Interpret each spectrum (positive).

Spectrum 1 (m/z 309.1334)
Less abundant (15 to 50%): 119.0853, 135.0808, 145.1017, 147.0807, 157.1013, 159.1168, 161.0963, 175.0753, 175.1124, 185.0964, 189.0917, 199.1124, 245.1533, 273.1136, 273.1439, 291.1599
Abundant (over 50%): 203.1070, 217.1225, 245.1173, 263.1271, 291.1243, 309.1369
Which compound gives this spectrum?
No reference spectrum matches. No formula scored well. Neutral losses: CH2O2 to 263.1271, CH2O2 + H2O to 245.1173, C6H10O5 to 147.0807. By mass alone: 159.1168 C12H15+, 157.1013 C12H13+, 145.1017 C11H13+, 135.0808 C9H11O+, 119.0853 C9H11+. Eluted at 22 s.

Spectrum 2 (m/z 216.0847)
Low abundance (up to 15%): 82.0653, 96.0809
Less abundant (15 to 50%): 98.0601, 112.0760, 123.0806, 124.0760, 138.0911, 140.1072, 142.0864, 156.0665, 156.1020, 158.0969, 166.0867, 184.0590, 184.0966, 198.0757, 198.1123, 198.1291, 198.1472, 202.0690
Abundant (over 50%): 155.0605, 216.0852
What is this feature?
Tentative composition C7H15NNaO5+. This scan alone may not settle the call. Eluted at 38 s.

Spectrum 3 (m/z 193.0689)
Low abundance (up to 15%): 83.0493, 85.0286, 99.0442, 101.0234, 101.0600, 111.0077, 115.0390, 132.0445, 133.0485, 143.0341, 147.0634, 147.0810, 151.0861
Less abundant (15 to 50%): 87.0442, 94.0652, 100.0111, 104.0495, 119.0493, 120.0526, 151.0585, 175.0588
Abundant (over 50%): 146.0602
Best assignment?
C10H10NO3+; most likely C10H9NO3 as [M+H]+. No structure assigned. What was isolated is the M+1 isotope of that ion. Eluted at 88 s.

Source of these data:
Source given for the study: environmental samples
Acquired on: Q Exactive
Study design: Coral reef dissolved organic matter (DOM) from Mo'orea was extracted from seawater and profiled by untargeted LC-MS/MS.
Setting: coral reef, Mo'orea
Material: seawater DOM (PPL extract)
Method: Q Exactive LC-MS/MS, PPL extract
Study: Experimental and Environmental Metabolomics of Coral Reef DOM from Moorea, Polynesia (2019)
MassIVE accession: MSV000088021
